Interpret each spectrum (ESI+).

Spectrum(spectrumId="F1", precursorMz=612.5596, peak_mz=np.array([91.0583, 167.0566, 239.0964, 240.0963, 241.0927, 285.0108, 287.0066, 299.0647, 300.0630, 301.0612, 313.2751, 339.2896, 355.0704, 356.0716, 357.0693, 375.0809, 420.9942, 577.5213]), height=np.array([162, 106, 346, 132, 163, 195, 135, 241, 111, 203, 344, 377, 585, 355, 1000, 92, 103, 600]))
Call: Composition C37H74NO5+; not identified further. Much of the strong signal is not assigned to this ion. The spectrum may be mixed. Observed at 804 s. Energy setting: 25.

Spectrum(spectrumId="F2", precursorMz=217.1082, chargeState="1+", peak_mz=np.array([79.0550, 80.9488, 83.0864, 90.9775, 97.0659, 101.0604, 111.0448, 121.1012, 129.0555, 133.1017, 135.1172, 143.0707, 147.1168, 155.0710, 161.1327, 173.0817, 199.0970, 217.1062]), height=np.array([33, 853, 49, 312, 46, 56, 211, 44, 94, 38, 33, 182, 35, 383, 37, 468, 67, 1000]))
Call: Low-mass fragments fit 129.0555 C6H9O3+, 111.0448 C6H7O2+, 101.0604 C5H9O2+, 97.0659 C6H9O+, 83.0864 C6H11+. No formula scored well. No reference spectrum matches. The spectrum may be mixed. Observed at 804 s. Energy setting: 25.

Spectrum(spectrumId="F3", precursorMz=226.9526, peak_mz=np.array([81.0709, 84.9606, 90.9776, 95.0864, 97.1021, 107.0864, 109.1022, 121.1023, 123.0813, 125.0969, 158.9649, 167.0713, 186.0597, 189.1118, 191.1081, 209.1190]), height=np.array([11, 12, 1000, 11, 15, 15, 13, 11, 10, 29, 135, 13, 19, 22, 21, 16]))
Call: Reads as salt cluster ion (C3HO4F3Na3+). Observed at 804 s. Energy setting: 25.

Spectrum(spectrumId="F4", precursorMz=837.6869, chargeState="1+", peak_mz=np.array([86.0974, 93.0742, 146.9821, 155.9792, 228.2386, 236.1368, 242.8257, 614.6245, 632.6403, 654.5104, 654.6191, 679.0200, 733.1471, 778.4423, 778.6116, 837.6838]), height=np.array([125, 21, 101, 10, 26, 13, 13, 21, 23, 16, 1000, 15, 13, 24, 912, 527]), ann=["C5H12N+", "", "", "", "", "", "", "", "", "", "C42H81NNaO2+", "", "", "", "C44H86NNaO6P+ (loss of C3H9N)", "C47H95N2NaO6P+ (precursor)"])
Call: Likely the lipid SM 42:1;O2 (C47H95N2O6P, [M+Na]+). Observed at 804 s. Energy setting: 25.

Spectrum(spectrumId="F5", precursorMz=518.4079, chargeState="1+", peak_mz=np.array([81.0710, 97.1026, 125.0969, 171.1019, 189.1131, 227.1292, 245.1395, 313.2748, 341.2691, 483.3712, 495.9575]), height=np.array([59, 62, 90, 91, 213, 601, 514, 641, 135, 1000, 61]), ann=["C6H9+", "C7H13+", "C8H13O+", "", "C9H17O4+", "C12H19O4+", "C12H21O5+", "", "", "C28H51O6+ (loss of H2O + NH3)", ""])
Call: Tentative composition C28H56NO7+. Observed at 804 s. Energy setting: 25.

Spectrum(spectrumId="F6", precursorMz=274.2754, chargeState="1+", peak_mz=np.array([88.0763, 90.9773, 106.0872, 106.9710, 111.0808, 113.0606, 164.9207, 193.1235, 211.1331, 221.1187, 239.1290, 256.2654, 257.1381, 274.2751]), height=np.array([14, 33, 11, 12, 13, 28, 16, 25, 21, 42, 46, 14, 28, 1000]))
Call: Tentative composition C16H36NO2+. Observed at 805 s. Energy setting: 25.

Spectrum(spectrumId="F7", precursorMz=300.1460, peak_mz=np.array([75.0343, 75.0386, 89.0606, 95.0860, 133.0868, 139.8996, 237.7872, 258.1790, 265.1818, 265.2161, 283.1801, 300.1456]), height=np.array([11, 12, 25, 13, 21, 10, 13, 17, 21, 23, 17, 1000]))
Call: Tentative composition C14H22NO6+. This spectrum alone may not be enough to confirm it. Observed at 805 s. Energy setting: 25.

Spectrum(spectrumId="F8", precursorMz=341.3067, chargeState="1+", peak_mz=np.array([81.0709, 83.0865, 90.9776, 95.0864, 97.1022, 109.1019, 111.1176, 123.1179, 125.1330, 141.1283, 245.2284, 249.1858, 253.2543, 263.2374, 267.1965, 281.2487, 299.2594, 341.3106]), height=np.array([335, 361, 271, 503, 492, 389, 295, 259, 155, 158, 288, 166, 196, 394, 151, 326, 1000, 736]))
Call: Ranked ion formulas (unconfirmed): C21H41O3+ (score 0.89, explains 71%). Under C21H41O3+: main product ions: 299.2594 C18H35O3+, 281.2487 C18H33O2+, 253.2543 C17H33O+, 245.2284 C18H29+, 141.1283 C9H17O+, 125.1330 C9H17+, 123.1179 C9H15+, 111.1176 C8H15+, 109.1019 C8H13+, 97.1022 C7H13+, 95.0864 C7H11+, 83.0865 C6H11+, 81.0709 C6H9+. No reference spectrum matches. Observed at 805 s. Energy setting: 25.

Spectrum(spectrumId="F9", precursorMz=311.2593, peak_mz=np.array([81.0708, 83.0865, 95.0861, 109.1017, 121.1019, 123.1175, 135.1170, 141.1283, 142.9391, 164.9210, 247.2057, 261.2199, 265.2177, 275.2014, 279.2323, 293.2114, 293.2459, 311.2582]), height=np.array([548, 231, 583, 482, 346, 306, 342, 241, 568, 1000, 338, 231, 251, 965, 604, 995, 247, 356]), ann=["C6H9+", "C6H11+", "C7H11+", "C8H13+", "C9H13+", "C9H15+", "C10H15+", "C9H17O+", "", "", "", "", "C17H29O2+ (loss of C2H6O)", "", "", "", "", "C19H35O3+ (precursor)"])
Call: Tentative composition C19H35O3+. This spectrum alone may not be enough to confirm it. The spectrum may be mixed. Observed at 806 s. Energy setting: 25.

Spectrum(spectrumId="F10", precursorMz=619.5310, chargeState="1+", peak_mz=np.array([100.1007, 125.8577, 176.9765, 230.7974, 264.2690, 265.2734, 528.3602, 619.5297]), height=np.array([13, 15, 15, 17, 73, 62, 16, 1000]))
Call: Composition C37H72NaO5+; not identified further. This scan alone may not settle the call. Observed at 806 s. Energy setting: 25.

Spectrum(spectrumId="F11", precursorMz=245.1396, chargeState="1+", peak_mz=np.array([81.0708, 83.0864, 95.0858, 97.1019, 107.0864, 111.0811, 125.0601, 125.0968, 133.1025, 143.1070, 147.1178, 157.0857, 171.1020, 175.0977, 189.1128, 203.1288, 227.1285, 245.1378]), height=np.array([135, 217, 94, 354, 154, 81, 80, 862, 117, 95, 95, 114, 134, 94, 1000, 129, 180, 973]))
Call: Losses from the precursor: C2H2O to 203.1288, C6H10O5 to 83.0864. Low-mass fragments fit 125.0968 C8H13O+, 111.0811 C7H11O+, 107.0864 C8H11+, 97.1019 C7H13+, 95.0858 C7H11+, 83.0864 C6H11+, 81.0708 C6H9+. No formula scored well. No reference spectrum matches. Observed at 806 s. Energy setting: 25.

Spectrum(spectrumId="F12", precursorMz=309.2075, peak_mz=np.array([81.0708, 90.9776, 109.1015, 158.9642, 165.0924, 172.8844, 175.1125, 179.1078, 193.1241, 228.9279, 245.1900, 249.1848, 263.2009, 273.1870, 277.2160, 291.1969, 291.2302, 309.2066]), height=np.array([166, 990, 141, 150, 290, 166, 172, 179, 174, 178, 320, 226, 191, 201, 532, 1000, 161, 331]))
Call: Tentative composition C18H29O4+. This spectrum alone may not be enough to confirm it. The spectrum may be mixed. Observed at 806 s. Energy setting: 25.

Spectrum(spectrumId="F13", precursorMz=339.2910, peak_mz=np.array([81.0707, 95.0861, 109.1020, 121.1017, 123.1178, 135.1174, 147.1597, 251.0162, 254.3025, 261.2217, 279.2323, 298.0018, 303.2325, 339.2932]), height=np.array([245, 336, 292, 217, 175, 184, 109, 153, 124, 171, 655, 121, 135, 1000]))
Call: Composition C21H39O3+; not identified further. This scan alone may not settle the call. Observed at 806 s. Energy setting: 25.

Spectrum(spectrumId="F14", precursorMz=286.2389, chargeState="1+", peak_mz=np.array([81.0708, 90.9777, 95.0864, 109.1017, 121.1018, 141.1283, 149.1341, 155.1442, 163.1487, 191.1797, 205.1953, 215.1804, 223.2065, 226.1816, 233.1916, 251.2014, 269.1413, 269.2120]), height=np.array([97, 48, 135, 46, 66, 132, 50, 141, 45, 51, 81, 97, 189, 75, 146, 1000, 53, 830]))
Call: Likely formula C16H28O3 ([M+NH4]+, ion C16H32NO3+). Observed at 807 s. Energy setting: 25.

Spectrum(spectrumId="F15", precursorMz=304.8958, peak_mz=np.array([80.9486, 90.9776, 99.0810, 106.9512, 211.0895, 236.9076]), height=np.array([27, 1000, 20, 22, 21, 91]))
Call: Likely inorganic or metal-containing ion. This scan alone may not settle the call. Observed at 808 s. Energy setting: 25.

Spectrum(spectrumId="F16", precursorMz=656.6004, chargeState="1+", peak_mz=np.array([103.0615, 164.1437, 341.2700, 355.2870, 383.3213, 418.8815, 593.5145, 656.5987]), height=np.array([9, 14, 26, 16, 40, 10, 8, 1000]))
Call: Tentative composition C41H79NNaO3+. Another ion of the same compound would help confirm this. Observed at 808 s. Energy setting: 25.

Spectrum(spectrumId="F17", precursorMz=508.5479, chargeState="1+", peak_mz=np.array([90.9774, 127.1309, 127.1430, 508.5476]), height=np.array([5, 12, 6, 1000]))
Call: Composition C34H70NO+; not identified further. This scan alone may not settle the call. Observed at 808 s. Energy setting: 25.

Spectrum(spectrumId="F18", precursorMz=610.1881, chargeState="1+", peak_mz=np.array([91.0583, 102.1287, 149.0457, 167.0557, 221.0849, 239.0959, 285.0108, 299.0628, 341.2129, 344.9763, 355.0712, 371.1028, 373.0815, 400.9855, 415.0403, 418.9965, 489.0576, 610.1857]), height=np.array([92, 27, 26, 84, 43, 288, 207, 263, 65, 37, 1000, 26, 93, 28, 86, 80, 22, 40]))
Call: Likely siloxane background ion. Observed at 808 s. Energy setting: 25.

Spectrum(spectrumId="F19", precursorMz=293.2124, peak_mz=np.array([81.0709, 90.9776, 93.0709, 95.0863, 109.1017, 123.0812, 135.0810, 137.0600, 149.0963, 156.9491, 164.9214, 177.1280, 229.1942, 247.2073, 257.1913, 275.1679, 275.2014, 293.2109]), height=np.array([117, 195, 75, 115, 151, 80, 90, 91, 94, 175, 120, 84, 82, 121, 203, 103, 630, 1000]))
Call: Losses from the precursor: 2 H2O to 257.1913, CH2O2 to 247.2073. Low-mass fragments fit 123.0812 C8H11O+, 109.1017 C8H13+, 95.0863 C7H11+, 93.0709 C7H9+, 81.0709 C6H9+. No formula scored well. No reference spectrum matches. Observed at 809 s. Energy setting: 25.

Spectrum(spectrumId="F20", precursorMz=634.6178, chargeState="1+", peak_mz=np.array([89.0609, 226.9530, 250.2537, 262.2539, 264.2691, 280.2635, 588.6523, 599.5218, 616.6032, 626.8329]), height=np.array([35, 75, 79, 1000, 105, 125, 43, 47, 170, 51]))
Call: Tentative composition C41H80NO3+. This scan alone may not settle the call. Observed at 809 s. Energy setting: 25.

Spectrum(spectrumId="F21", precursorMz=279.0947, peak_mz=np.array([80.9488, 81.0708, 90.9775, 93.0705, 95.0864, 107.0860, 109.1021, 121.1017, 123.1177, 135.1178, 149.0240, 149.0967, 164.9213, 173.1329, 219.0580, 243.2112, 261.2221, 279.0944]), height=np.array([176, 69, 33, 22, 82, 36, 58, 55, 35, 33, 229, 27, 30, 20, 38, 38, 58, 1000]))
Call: Tentative composition C18H16OP+. This scan alone may not settle the call. The spectrum may be mixed. Observed at 810 s. Energy setting: 25.

Spectrum(spectrumId="F22", precursorMz=229.1447, peak_mz=np.array([81.0707, 90.9775, 95.0863, 109.0653, 109.1021, 119.0862, 123.0809, 137.0602, 137.0967, 141.0914, 147.1176, 151.0760, 155.1075, 169.0865, 173.1181, 187.0975, 187.1339, 229.1440]), height=np.array([136, 59, 114, 61, 1000, 111, 174, 122, 81, 48, 56, 102, 119, 119, 362, 111, 51, 788]), ann=["C6H9+", "", "C7H11+", "C7H9O+", "C8H13+", "C9H11+", "C8H11O+", "", "C9H13O+ (loss of C3H8O3)", "C8H13O2+ (loss of C4H8O2)", "C11H15+ (loss of CH6O4)", "C9H11O2+ (loss of C3H10O2)", "C9H15O2+ (loss of C3H6O2)", "C9H13O3+ (loss of C3H8O)", "C9H17O3+ (loss of C3H4O)", "C9H15O4+ (loss of C3H6)", "C10H19O3+ (loss of C2H2O)", "C12H21O4+ (precursor)"])
Call: Likely formula C12H20O4 ([M+H]+, ion C12H21O4+). Observed at 810 s. Energy setting: 25.

Spectrum(spectrumId="F23", precursorMz=645.5472, peak_mz=np.array([110.9223, 197.0827, 416.9052, 645.5463]), height=np.array([10, 27, 11, 1000]), ann=["", "C10H13O4+", "", "C39H74NaO5+ (precursor)"])
Call: Likely formula C39H74O5 ([M+Na]+, ion C39H74NaO5+). Class: Glycerolipids. This scan alone may not settle the call. Observed at 810 s. Energy setting: 25.

Spectrum(spectrumId="F24", precursorMz=383.3326, chargeState="1+", peak_mz=np.array([81.0709, 95.0865, 109.1019, 157.1022, 163.1483, 247.2440, 365.3219, 383.3322]), height=np.array([35, 10, 6, 9, 5, 11, 12, 1000]), ann=["C6H9+", "C7H11+", "C8H13+", "C12H13+", "", "C18H31+", "C27H41+ (loss of H2O)", "C27H43O+ (precursor)"])
Call: [M+H]+ of C27H42O; best candidate, uncertain: 3,5-cholestadien-7-one, CC(C)CCCC(C)C1CCC2C3C(=O)C=C4C=CCCC4(C)C3CCC12C. Observed at 811 s. Energy setting: 25.
Possible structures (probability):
3,5-cholestadien-7-one, CC(C)CCCC(C)C1CCC2C3C(=O)C=C4C=CCCC4(C)C3CCC12C as [M+H]+ (0.51)
CC(C)CCCC(C)C1CCC2C3=CC=C4CC(=O)CCC4(C)C3CCC21C as [M+H]+ (0.13)
7-Oxocholesterol, CC(C)CCCC(C)C1CCC2C3C(=O)C=C4CC(O)CCC4(C)C3CCC12C as [M+H-H2O]+ (0.04)
CC(C)CCCC(C)C1CCC2C3C(C=O)=C4C=CCCC4(C)C3CCC12C as [M+H]+ (0.04)
something else (0.28)

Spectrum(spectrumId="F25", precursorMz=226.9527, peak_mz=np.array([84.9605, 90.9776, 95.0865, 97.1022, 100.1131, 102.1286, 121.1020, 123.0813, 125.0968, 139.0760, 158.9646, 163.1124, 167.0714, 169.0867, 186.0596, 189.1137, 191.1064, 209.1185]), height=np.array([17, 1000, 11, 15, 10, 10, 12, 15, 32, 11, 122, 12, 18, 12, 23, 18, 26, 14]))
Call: Reads as salt cluster ion (C3HO4F3Na3+). Observed at 811 s. Energy setting: 25.

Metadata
Sample origin: Mus musculus
Instrument: Thermo Q Exactive Plus Orbitrap
Material: liver
Genotype: wild type
Method: positive mode, reversed phase C18
Treatment: high-fat diet
Time: 16 weeks
This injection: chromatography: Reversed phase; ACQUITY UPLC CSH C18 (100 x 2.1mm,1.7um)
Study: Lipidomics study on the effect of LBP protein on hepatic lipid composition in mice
